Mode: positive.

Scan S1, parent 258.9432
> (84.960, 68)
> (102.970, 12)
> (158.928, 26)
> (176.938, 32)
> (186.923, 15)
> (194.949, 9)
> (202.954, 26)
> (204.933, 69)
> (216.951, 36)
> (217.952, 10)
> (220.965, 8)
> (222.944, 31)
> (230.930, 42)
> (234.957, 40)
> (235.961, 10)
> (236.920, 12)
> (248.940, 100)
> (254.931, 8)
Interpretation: Likely inorganic or metal-containing ion. It comes off at 0.3 min.

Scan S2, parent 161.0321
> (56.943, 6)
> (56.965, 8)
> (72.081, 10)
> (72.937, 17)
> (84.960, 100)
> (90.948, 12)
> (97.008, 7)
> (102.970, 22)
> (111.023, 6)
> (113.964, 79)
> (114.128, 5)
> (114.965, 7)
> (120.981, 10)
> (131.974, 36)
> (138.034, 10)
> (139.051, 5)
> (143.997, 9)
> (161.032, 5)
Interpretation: Likely inorganic or metal-containing ion. It comes off at 0.4 min.

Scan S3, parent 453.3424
> (96.081, 18) = C6H10N+
> (113.107, 6) = C6H13N2+
> (114.091, 36) = C6H12NO+
> (171.138, 17) = C10H19O2+
> (209.165, 37) = C12H21N2O+
> (226.191, 8) = C12H24N3O+
> (227.176, 5) = C12H23N2O2+
> (232.927, 5)
> (282.904, 18)
> (285.197, 5)
> (300.916, 6)
> (322.248, 32) = C18H32N3O2+
> (340.259, 5) = C18H34N3O3+
> (394.841, 40)
> (412.855, 29)
> (435.332, 58) = C24H43N4O3+
> (436.333, 8)
> (453.343, 100) = C24H45N4O4+ (precursor)
Interpretation: The ion is C24H45N4O4+. A better scan would help confirm this. It comes off at 2.9 min.

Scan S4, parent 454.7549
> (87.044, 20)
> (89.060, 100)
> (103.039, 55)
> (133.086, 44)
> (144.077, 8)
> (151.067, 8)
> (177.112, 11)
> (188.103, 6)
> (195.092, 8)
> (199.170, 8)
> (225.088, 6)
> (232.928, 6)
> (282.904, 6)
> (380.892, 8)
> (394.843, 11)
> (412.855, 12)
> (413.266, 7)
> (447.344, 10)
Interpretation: Small ions: 133.086 C6H13O3+, 103.039 C4H7O3+, 89.060 C4H9O2+, 87.044 C4H7O2+. It comes off at 3.5 min.

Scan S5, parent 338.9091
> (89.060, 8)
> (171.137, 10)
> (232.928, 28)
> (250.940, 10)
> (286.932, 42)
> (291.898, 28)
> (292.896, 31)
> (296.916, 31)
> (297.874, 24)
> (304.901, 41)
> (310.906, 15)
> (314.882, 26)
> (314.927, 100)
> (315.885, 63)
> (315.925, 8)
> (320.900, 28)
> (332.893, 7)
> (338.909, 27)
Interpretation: Likely inorganic or metal-containing ion. It comes off at 3.5 min.

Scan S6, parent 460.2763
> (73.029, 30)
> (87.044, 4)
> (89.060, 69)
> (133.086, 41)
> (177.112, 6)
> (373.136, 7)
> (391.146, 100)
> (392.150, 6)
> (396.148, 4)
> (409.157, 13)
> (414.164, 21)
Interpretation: Small ions: 133.086 C6H13O3+, 89.060 C4H9O2+, 73.029 C3H5O2+. It comes off at 5.1 min.

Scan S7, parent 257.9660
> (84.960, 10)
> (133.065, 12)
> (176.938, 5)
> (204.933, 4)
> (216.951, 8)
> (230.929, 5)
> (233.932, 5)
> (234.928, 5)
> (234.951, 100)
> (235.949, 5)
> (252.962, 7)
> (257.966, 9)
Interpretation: Likely inorganic or metal-containing ion. It comes off at 5.2 min.

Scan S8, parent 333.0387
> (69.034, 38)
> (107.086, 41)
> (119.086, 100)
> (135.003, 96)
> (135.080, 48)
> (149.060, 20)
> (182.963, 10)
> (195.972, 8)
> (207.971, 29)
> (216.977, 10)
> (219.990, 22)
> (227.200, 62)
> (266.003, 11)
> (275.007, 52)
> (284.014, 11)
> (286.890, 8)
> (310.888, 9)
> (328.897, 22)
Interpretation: Small ions: 135.080 C9H11O+, 119.086 C9H11+, 107.086 C8H11+, 69.034 C4H5O+. It comes off at 5.5 min.

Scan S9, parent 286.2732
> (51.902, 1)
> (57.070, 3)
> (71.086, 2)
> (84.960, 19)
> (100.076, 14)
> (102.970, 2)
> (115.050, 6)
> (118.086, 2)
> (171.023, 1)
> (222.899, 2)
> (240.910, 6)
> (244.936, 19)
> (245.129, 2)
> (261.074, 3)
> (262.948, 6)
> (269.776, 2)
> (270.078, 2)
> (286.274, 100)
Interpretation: Best ion formula, uncertain: C17H36NO2+. It comes off at 5.6 min.

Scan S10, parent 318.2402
> (56.050, 8) = C3H6N+
> (60.045, 65) = C2H6NO+
> (81.070, 7) = C6H9+
> (89.951, 6)
> (141.934, 7)
> (270.278, 26)
> (282.277, 7)
> (294.918, 9)
> (300.290, 9)
> (318.240, 100) = C18H33NNaO2+ (precursor)
Interpretation: Best ion formula, uncertain: C18H33NNaO2+. This ion alone may not settle the call. It comes off at 6.2 min.

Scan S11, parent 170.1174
> (67.055, 10) = C5H7+
> (72.045, 11) = C3H6NO+
> (79.054, 36) = C6H7+
> (81.070, 9) = C6H9+
> (88.953, 100)
> (89.071, 13)
> (93.070, 48) = C7H9+
> (97.101, 9) = C7H13+
> (106.963, 23)
> (107.086, 44) = C8H11+
> (109.064, 8) = C7H9O+
> (111.080, 11) = C7H11O+
> (124.974, 9)
> (125.096, 25) = C8H13O+
> (135.080, 52) = C9H11O+
> (152.107, 9) = C9H14NO+
> (153.091, 17) = C9H13O2+
> (170.117, 21) = C9H16NO2+ (precursor)
Interpretation: The ion is C9H16NO2+. It comes off at 6.9 min.

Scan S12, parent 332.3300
> (58.066, 15) = C3H8N+
> (69.925, 2)
> (91.054, 41) = C7H7+
> (94.885, 2)
> (135.003, 27)
> (149.060, 13)
> (163.926, 2)
> (172.175, 2)
> (184.889, 3)
> (227.201, 18)
> (236.967, 2)
> (240.269, 27) = C16H34N+
> (253.002, 3)
> (309.875, 2)
> (332.330, 100) = C23H42N+ (precursor)
Interpretation: [M]+ of C23H42N; a weak lead is dodecyl-[(4-ethylphenyl)methyl]-dimethylazanium, CCCCCCCCCCCC[N+](C)(C)Cc1ccc(CC)cc1 or something close to it. A better scan would help confirm this. It comes off at 7.5 min.
Structure candidates for C23H42N [M]+, most likely first: dodecyl-[(4-ethylphenyl)methyl]-dimethylazanium, CCCCCCCCCCCC[N+](C)(C)Cc1ccc(CC)cc1 (0.63) | not listed (0.37)

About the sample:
Mass spectrometer: Q Exactive
Study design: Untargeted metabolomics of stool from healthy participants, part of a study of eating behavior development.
This injection: method: C18 RP-UHPLC, Q Exactive, positive mode; run type: blank
Dataset: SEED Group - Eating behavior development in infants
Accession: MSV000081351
